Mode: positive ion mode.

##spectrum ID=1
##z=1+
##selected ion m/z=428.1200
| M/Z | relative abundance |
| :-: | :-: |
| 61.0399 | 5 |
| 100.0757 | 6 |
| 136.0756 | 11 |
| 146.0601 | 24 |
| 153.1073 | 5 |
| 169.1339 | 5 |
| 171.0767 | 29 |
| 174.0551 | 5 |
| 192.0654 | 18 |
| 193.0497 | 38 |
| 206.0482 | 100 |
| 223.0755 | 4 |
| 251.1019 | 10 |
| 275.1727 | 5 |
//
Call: Low-mass fragments fit 169.1339 C9H17N2O+, 136.0756 C8H10NO+, 100.0757 C5H10NO+. Tentative formulas, best first: C19H18N5O7+ (score 0.21, explains 92%); C17H23N3O8P+ (score 0.18, explains 92%). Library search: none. Eluted at 1.8 min.

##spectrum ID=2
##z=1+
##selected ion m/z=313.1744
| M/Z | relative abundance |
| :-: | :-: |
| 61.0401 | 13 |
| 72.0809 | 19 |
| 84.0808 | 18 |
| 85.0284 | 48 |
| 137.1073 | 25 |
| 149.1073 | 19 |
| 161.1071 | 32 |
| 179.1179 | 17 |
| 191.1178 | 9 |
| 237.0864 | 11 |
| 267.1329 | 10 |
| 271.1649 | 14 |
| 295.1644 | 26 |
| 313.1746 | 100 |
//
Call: Ion formula probably C15H25N2O5+. Eluted at 1.8 min.
Peak formulas, by exact mass: 72.0809 = C4H10N+ | 84.0808 = C5H10N+ | 85.0284 = C4H5O2+ | 137.1073 = C8H13N2+ | 149.1073 = C9H13N2+ | 161.1071 = C10H13N2+ | 179.1179 = C10H15N2O+ | 191.1178 = C11H15N2O+ | 267.1329 = C13H19N2O4+ (loss of C2H6O) | 271.1649 = C13H23N2O4+ (loss of C2H2O) | 295.1644 = C15H23N2O4+ (loss of H2O) | 313.1746 = C15H25N2O5+ (precursor)
Possible structures for C15H24N2O5 [M+H]+ (probability): 13% CC(=O)Nc1cc(C)c(C)cc1NCC(O)C(O)C(O)CO (in silico) | 87% not listed

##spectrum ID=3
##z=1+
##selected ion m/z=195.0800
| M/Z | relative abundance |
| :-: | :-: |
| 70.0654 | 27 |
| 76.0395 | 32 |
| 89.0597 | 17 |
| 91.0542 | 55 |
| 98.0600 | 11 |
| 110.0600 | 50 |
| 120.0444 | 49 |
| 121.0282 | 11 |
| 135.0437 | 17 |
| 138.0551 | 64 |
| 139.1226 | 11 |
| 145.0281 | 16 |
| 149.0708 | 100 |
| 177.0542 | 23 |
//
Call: Low-mass fragments fit 89.0597 C4H9O2+, 76.0395 C2H6NO2+, 70.0654 C4H8N+. No confident formula. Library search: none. Eluted at 1.8 min.

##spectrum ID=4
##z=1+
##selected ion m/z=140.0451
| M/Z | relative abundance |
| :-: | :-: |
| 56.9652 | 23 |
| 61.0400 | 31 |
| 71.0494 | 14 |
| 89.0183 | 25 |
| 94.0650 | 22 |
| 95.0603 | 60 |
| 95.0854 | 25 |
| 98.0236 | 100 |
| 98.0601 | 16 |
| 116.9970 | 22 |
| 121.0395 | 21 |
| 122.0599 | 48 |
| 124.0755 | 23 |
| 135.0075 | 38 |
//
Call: The ion is C5H6N3O2+. Another ion of the same compound would help confirm this. Much of the strong signal is not assigned to this ion. Eluted at 1.8 min.

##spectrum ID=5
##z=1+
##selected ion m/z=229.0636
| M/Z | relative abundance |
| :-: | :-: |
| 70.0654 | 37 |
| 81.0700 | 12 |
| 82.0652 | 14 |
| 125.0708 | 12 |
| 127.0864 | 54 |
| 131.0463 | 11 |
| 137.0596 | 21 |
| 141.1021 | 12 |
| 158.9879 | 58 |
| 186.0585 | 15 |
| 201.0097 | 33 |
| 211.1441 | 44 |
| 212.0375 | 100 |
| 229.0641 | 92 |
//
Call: Ion formula probably C9H13N2O3S+. This spectrum alone may not be enough to confirm it. Eluted at 1.8 min.
Peak formulas, by exact mass: 70.0654 = C4H8N+ | 81.0700 = C6H9+ | 82.0652 = C5H8N+ | 125.0708 = C6H9N2O+ | 127.0864 = C6H11N2O+ | 137.0596 = C8H9O2+ (loss of CH4N2OS) | 141.1021 = C7H13N2O+ (loss of C2O2S) | 186.0585 = C8H12NO2S+ (loss of HNCO) | 212.0375 = C9H10NO3S+ (loss of NH3) | 229.0641 = C9H13N2O3S+ (precursor)

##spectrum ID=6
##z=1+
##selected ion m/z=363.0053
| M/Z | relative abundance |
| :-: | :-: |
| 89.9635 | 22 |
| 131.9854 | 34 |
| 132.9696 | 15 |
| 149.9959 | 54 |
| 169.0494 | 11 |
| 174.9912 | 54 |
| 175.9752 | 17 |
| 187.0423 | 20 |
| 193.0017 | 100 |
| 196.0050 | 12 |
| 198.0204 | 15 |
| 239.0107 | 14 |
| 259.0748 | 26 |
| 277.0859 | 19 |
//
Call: No confident formula. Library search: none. Eluted at 1.8 min.

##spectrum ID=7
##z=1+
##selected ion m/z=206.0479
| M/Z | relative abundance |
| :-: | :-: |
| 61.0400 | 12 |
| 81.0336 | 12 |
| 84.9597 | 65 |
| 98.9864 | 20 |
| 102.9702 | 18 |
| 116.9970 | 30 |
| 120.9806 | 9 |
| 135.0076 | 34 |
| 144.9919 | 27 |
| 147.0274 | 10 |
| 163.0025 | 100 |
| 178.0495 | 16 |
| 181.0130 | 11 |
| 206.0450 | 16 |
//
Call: Ion formula probably C7H12NO4S+. Another ion of the same compound would help confirm this. Much of the strong signal is not assigned to this ion. Eluted at 1.8 min.

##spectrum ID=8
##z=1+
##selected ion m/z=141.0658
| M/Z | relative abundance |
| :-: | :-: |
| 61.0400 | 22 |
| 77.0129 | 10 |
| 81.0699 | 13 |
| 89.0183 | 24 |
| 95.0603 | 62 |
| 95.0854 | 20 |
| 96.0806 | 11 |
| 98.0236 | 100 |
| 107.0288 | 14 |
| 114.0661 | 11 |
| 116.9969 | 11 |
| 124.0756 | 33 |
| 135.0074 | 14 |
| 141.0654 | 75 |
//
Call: Ion C6H9N2O2+, likely [M+H]+ of C6H8N2O2; structure open. Eluted at 1.8 min.
Peak formulas, by exact mass: 77.0129 = C4HN2+ (loss of C2H8O2) | 95.0603 = C5H7N2+ (loss of CH2O2) | 98.0236 = C4H4NO2+ (loss of C2H5N) | 141.0654 = C6H9N2O2+ (precursor)

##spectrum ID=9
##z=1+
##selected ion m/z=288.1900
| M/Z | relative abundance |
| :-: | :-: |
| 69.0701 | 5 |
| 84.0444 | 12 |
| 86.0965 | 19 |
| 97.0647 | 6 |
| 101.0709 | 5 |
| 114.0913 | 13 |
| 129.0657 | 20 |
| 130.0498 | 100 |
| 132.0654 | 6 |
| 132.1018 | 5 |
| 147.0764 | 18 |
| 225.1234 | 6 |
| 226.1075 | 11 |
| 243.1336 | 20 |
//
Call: Probably FA 8:1 amide of glutamine, C13H22N2O4, as [M+NH4]+. Eluted at 1.8 min.
Peak formulas, by exact mass: 69.0701 = C5H9+ | 84.0444 = C4H6NO+ | 86.0965 = C5H12N+ | 97.0647 = C6H9O+ | 101.0709 = C4H9N2O+ | 114.0913 = C6H12NO+ | 129.0657 = C5H9N2O2+ | 130.0498 = C5H8NO3+ | 132.0654 = C5H10NO3+ | 132.1018 = C6H14NO2+ | 147.0764 = C5H11N2O3+ | 225.1234 = C11H17N2O3+ (loss of C2H9NO) | 243.1336 = C11H19N2O4+ (loss of C2H7N)

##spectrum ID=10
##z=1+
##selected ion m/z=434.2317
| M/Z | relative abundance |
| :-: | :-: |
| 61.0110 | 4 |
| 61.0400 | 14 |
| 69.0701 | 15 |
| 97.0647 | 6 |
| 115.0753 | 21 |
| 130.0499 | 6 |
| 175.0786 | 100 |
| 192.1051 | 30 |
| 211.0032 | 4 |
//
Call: Low-mass fragments fit 130.0499 C5H8NO3+, 115.0753 C6H11O2+, 97.0647 C6H9O+, 69.0701 C5H9+. Tentative formulas, best first: C19H36N3O6S+ (score 0.34, explains 88%). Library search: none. Eluted at 1.8 min.

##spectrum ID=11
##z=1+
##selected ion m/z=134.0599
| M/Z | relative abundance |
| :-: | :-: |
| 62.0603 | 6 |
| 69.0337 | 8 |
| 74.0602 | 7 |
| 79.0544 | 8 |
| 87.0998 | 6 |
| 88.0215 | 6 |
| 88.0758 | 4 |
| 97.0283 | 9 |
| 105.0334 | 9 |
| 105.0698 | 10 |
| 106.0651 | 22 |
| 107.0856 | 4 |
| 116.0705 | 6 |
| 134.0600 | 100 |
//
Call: Ion C8H8NO+, likely [M+H]+ of C8H7NO; structure open. Eluted at 1.8 min.

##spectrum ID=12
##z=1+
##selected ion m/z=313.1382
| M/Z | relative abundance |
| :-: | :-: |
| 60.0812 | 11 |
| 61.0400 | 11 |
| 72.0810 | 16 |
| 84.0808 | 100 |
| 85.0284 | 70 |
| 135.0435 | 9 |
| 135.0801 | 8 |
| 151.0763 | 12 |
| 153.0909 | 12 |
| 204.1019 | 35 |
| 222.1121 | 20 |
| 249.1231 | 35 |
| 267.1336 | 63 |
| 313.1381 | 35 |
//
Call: Ion formula probably C14H21N2O6+. A better scan would help confirm this. Eluted at 1.8 min.
Peak formulas, by exact mass: 60.0812 = C3H10N+ | 72.0810 = C4H10N+ | 84.0808 = C5H10N+ | 85.0284 = C4H5O2+ | 135.0435 = C8H7O2+ | 135.0801 = C9H11O+ | 153.0909 = C9H13O2+ | 204.1019 = C12H14NO2+ | 222.1121 = C12H16NO3+ (loss of C2H5NO3) | 249.1231 = C13H17N2O3+ (loss of CH2O2 + H2O) | 267.1336 = C13H19N2O4+ (loss of CH2O2) | 313.1381 = C14H21N2O6+ (precursor)

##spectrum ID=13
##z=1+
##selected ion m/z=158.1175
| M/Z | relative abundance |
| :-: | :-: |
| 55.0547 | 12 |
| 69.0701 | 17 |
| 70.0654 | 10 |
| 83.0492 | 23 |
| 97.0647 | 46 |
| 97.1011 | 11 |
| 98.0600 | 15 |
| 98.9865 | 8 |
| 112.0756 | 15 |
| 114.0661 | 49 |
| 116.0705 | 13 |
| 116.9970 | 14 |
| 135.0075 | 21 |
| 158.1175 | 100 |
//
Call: The ion is C8H16NO2+. Eluted at 1.8 min.
Peak formulas, by exact mass: 55.0547 = C4H7+ | 69.0701 = C5H9+ (loss of C3H7NO2) | 70.0654 = C4H8N+ (loss of C4H8O2) | 83.0492 = C5H7O+ (loss of C3H9NO) | 97.0647 = C6H9O+ (loss of C2H7NO) | 97.1011 = C7H13+ (loss of CH3NO2) | 98.0600 = C5H8NO+ (loss of C3H8O) | 112.0756 = C6H10NO+ (loss of C2H6O) | 158.1175 = C8H16NO2+ (precursor)

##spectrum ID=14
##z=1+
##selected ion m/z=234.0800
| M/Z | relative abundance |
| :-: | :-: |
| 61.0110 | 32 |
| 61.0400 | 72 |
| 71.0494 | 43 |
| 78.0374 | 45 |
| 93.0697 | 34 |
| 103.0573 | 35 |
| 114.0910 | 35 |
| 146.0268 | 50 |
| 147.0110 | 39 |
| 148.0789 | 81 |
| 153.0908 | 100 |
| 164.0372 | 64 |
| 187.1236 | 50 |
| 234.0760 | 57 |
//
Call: Ion C9H16NO4S+, likely [M+H]+ of C9H15NO4S; structure open. Eluted at 1.8 min.
Peak formulas, by exact mass: 61.0110 = C2H5S+ | 71.0494 = C4H7O+ | 78.0374 = C2H8NS+ | 93.0697 = C7H9+ | 103.0573 = C5H11S+ | 114.0910 = C6H12NO+ | 146.0268 = C5H8NO2S+ (loss of C4H8O2) | 147.0110 = C5H7O3S+ (loss of C4H9NO) | 148.0789 = C6H14NOS+ (loss of C3H2O3) | 153.0908 = C9H13O2+ (loss of H3NO2S) | 164.0372 = C5H10NO3S+ (loss of C4H6O)
Possible structures for C9H15NO4S [M+H]+ (probability): 18% CC(C)C(=O)NCCSC(=O)CC(=O)O | 82% not listed

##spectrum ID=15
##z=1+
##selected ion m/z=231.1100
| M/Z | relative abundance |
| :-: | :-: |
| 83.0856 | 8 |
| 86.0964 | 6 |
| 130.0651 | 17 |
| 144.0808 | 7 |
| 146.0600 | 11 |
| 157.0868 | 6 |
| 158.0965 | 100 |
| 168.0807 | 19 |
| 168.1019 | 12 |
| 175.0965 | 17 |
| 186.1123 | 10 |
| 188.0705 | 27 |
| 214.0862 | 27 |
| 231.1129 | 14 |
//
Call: Low-mass fragments fit 86.0964 C5H12N+, 83.0856 C6H11+. No confident formula. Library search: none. Eluted at 1.8 min.

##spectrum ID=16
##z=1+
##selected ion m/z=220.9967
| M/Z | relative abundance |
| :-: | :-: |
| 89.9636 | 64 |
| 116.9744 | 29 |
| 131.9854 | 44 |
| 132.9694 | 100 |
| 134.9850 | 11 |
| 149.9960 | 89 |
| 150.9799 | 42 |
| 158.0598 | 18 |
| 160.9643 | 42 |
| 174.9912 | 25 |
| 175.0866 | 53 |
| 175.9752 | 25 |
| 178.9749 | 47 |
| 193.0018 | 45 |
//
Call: Reads as inorganic or metal-containing ion. Eluted at 1.9 min.

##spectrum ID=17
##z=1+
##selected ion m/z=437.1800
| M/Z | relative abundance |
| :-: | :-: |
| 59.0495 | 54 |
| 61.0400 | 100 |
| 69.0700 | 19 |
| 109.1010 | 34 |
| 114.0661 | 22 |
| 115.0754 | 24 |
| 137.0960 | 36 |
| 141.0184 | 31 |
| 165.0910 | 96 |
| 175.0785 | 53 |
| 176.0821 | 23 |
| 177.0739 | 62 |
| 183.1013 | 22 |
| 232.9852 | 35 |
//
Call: Low-mass fragments fit 141.0184 C6H5O4+, 137.0960 C9H13O+, 115.0754 C6H11O2+, 114.0661 C4H8N3O+, 109.1010 C8H13+, 69.0700 C5H9+, 59.0495 C3H7O+. No confident formula. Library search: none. Eluted at 1.9 min.

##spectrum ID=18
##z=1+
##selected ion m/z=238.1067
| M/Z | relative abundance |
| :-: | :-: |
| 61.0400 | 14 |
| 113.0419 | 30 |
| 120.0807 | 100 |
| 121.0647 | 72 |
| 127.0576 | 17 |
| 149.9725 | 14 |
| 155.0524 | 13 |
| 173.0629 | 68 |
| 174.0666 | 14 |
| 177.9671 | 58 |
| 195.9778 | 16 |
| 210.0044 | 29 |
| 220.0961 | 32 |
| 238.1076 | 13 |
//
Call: Ion C12H16NO4+, likely [M+H]+ of C12H15NO4; structure open. Much of the strong signal is not assigned to this ion. Eluted at 1.9 min.

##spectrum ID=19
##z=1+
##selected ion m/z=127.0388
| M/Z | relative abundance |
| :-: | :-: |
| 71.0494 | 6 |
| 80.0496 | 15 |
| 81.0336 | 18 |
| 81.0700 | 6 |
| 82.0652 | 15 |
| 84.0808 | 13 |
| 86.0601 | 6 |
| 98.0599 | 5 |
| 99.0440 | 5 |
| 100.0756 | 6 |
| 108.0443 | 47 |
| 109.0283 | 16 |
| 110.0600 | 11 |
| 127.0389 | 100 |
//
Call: Precursor loses H2O to 109.0283, CO to 99.0440, CH2O2 to 81.0336. Low-mass fragments fit 109.0283 C6H5O2+, 99.0440 C5H7O2+, 81.0336 C5H5O+, 71.0494 C4H7O+. No confident formula. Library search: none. Eluted at 1.9 min.

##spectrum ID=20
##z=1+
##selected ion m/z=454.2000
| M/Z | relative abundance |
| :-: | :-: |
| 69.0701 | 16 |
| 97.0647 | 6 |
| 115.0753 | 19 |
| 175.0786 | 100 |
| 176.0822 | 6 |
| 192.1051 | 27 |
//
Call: Low-mass fragments fit 115.0753 C6H11O2+, 97.0647 C6H9O+, 69.0701 C5H9+. Tentative formulas, best first: C21H32N3O6S+ (score 0.44, explains 100%). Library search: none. Eluted at 1.9 min.

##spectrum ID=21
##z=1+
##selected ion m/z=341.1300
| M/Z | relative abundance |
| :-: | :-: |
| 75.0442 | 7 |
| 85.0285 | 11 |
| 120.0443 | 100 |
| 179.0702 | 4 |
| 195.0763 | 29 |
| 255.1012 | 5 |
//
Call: Low-mass fragments fit 85.0285 C4H5O2+, 75.0442 C3H7O2+. No confident formula. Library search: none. Eluted at 1.9 min.

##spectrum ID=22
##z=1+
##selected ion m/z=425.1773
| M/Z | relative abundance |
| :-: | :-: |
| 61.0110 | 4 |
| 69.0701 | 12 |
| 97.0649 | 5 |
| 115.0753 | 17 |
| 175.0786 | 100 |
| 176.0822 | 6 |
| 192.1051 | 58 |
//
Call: The ion is C19H30NaO9+. Another ion of the same compound would help confirm this. Much of the strong signal is not assigned to this ion. Eluted at 1.9 min.

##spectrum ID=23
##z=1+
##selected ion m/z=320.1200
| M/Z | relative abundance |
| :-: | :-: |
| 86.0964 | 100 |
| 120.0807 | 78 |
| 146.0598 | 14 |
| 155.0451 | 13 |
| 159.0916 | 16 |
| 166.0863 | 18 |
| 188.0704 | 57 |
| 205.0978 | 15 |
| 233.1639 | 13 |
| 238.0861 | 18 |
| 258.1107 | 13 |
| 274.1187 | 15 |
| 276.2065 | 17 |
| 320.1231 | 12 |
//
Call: Low-mass fragments fit 159.0916 C10H11N2+, 155.0451 C6H7N2O3+, 120.0807 C8H10N+, 86.0964 C5H12N+. No confident formula. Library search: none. Eluted at 1.9 min.

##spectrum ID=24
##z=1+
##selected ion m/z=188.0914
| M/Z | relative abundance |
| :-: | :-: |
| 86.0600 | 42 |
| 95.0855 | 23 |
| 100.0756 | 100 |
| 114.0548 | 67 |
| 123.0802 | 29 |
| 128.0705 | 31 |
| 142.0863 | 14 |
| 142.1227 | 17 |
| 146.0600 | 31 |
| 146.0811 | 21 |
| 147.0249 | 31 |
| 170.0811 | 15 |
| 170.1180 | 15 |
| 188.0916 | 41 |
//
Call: Ion C8H14NO4+, likely [M+H]+ of C8H13NO4; structure open. Eluted at 1.9 min.
Peak formulas, by exact mass: 86.0600 = C4H8NO+ | 95.0855 = C7H11+ (loss of CH3NO4) | 100.0756 = C5H10NO+ (loss of C3H4O3) | 114.0548 = C5H8NO2+ (loss of C3H6O2) | 128.0705 = C6H10NO2+ (loss of C2H4O2) | 142.0863 = C7H12NO2+ (loss of CH2O2) | 146.0811 = C6H12NO3+ (loss of C2H2O) | 170.0811 = C8H12NO3+ (loss of H2O) | 188.0916 = C8H14NO4+ (precursor)

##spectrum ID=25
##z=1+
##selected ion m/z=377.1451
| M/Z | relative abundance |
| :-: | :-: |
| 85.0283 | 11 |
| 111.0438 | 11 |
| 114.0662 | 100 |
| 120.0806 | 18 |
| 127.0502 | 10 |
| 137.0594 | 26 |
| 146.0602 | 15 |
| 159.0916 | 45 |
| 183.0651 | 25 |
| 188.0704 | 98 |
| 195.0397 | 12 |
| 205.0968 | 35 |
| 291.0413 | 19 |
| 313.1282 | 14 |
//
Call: Likely NC(CC(=O)O)C(=O)NCC(=O)NC(Cc1c[nH]c2ccccc12)C(=O)O or a close isomer (C17H20N4O6, [M+H]+). Eluted at 1.9 min.
Peak formulas, by exact mass: 85.0283 = C4H5O2+ | 111.0438 = C6H7O2+ | 114.0662 = C4H8N3O+ | 120.0806 = C8H10N+ | 127.0502 = C5H7N2O2+ | 137.0594 = C8H9O2+ | 146.0602 = C9H8NO+ | 159.0916 = C10H11N2+ | 183.0651 = C9H11O4+ | 188.0704 = C11H10NO2+ | 195.0397 = C8H7N2O4+ | 205.0968 = C11H13N2O2+ | 313.1282 = C16H17N4O3+ (loss of CH2O2 + H2O)
Possible structures for C17H20N4O6 [M+H]+ (probability): 74% NC(CC(=O)O)C(=O)NCC(=O)NC(Cc1c[nH]c2ccccc12)C(=O)O | 3% NCC(=O)NC(CC(=O)O)C(=O)NC(Cc1c[nH]c2ccccc12)C(=O)O | 23% not listed

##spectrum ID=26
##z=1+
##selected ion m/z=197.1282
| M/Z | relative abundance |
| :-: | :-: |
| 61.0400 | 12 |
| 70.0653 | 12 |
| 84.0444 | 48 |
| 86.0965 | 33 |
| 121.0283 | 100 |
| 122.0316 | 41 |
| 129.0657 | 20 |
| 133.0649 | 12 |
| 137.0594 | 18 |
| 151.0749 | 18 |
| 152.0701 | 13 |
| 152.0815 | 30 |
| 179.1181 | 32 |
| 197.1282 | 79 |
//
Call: Ion formula probably C10H17N2O2+. Eluted at 1.9 min.
Peak formulas, by exact mass: 70.0653 = C4H8N+ | 84.0444 = C4H6NO+ | 86.0965 = C5H12N+ | 129.0657 = C5H9N2O2+ (loss of C5H8) | 133.0649 = C9H9O+ (loss of CH8N2O) | 137.0594 = C8H9O2+ (loss of C2H8N2) | 151.0749 = C9H11O2+ (loss of CH6N2) | 152.0701 = C8H10NO2+ (loss of C2H7N) | 179.1181 = C10H15N2O+ (loss of H2O) | 197.1282 = C10H17N2O2+ (precursor)

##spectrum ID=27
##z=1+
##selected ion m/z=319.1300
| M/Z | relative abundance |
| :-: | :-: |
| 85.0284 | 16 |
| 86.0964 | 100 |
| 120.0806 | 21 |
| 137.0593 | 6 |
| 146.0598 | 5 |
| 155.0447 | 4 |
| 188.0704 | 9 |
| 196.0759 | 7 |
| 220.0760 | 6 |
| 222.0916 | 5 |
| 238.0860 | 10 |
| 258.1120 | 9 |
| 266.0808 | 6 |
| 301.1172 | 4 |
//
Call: Reads as calcium adduct ion (CaC13H24N2O3Na+). Eluted at 1.9 min.

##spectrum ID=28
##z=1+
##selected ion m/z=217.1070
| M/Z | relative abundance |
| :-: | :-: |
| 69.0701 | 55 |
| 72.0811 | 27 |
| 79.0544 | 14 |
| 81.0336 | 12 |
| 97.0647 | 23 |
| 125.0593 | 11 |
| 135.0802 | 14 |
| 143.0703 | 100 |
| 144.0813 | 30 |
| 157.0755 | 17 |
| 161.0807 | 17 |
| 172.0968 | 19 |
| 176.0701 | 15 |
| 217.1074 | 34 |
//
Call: Ion formula probably C10H17O5+. Eluted at 1.9 min.
Peak formulas, by exact mass: 69.0701 = C5H9+ | 79.0544 = C6H7+ | 81.0336 = C5H5O+ | 97.0647 = C6H9O+ | 125.0593 = C7H9O2+ (loss of C3H8O3) | 135.0802 = C9H11O+ (loss of CH6O4) | 143.0703 = C7H11O3+ (loss of C3H6O2) | 161.0807 = C7H13O4+ (loss of C3H4O) | 217.1074 = C10H17O5+ (precursor)

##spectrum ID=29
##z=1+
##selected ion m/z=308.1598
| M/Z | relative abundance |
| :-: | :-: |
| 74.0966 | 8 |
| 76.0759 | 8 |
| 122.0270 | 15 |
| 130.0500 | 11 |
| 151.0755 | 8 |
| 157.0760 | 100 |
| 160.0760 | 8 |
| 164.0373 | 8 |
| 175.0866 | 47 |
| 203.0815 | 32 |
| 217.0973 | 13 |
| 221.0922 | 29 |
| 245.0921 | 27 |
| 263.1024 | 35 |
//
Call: Precursor loses C2H7N to 263.1024, C3H9NO2 to 217.0973. Tentative formulas, best first: C15H22N3O4+ (score 0.61, explains 92%). The first would be C15H21N3O4 as [M+H]+. Assuming C15H22N3O4+: peaks explained: 263.1024 C13H15N2O4+, 245.0921 C13H13N2O3+, 221.0922 C11H13N2O3+, 217.0973 C12H13N2O2+, 203.0815 C11H11N2O2+, 175.0866 C10H11N2O+, 160.0760 C10H10NO+, 157.0760 C10H9N2+, 151.0755 C9H11O2+, 130.0500 C5H8NO3+, 76.0759 C3H10NO+, 74.0966 C4H12N+. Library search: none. Eluted at 1.9 min.

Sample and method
Organism or sample type: Homo sapiens
MS platform: Q Exactive
Preparation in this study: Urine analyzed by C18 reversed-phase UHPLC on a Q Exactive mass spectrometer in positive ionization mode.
Sample metadata: material: urine; method: C18 RP-UHPLC positive mode, Q Exactive; clinical group: healthy
Data set: SEED Grants - - Urine
Accession: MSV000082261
